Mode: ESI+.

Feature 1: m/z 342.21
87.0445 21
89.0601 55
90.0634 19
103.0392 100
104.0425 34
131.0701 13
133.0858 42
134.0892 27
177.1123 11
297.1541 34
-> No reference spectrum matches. Formula: undetermined. Low-mass fragments fit 103.0392 C4H7O3+, 89.0601 C4H9O2+, 87.0445 C4H7O2+. Commonly read as 89.0601 (polyethylene glycol unit), though other structures fit. It comes off at 161 s.

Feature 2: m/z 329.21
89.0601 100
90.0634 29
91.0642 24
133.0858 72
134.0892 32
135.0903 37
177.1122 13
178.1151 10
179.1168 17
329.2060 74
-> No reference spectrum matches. Formula: undetermined. Low-mass fragments fit 89.0601 C4H9O2+. Commonly read as 89.0601 (polyethylene glycol unit), though other structures fit. It comes off at 162 s.

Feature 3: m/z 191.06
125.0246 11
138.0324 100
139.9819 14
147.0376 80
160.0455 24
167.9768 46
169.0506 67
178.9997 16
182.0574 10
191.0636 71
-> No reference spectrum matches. Formula: undetermined. It comes off at 162 s.

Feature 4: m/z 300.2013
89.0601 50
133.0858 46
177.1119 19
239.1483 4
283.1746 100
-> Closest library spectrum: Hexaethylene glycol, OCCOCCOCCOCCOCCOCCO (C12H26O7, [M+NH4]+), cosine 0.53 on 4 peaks; too weak to name it. Formula: undetermined. Low-mass fragments fit 89.0601 C4H9O2+. Commonly read as 89.0601 (polyethylene glycol unit), though other structures fit. It comes off at 163 s.

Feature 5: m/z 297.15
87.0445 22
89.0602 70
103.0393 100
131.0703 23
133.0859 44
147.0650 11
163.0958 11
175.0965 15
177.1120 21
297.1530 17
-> Probably not a sample metabolite as such: magnesium adduct ion, MgC10H24N3O4Na+. It comes off at 163 s.

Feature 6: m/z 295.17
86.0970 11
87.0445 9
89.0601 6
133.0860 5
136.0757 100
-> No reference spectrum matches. Formula: undetermined. Low-mass fragments fit 89.0601 C4H9O2+, 87.0445 C4H7O2+, 86.0970 C5H12N+. It comes off at 164 s.

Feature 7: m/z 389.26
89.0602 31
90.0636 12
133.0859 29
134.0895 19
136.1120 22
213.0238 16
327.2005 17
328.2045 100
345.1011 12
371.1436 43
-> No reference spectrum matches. Formula: undetermined. Low-mass fragments fit 136.1120 C9H14N+, 89.0602 C4H9O2+. Commonly read as 89.0602 (polyethylene glycol unit), though other structures fit. It comes off at 166 s.

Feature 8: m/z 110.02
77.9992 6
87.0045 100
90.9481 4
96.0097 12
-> Probably not a sample metabolite as such: magnesium adduct ion, MgC2H4N3O+. It comes off at 167 s.

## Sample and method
Organism: Homo sapiens
Instrument: Q Exactive
Method: Q Exactive
Material: feces
Project: AMG SeedGrant
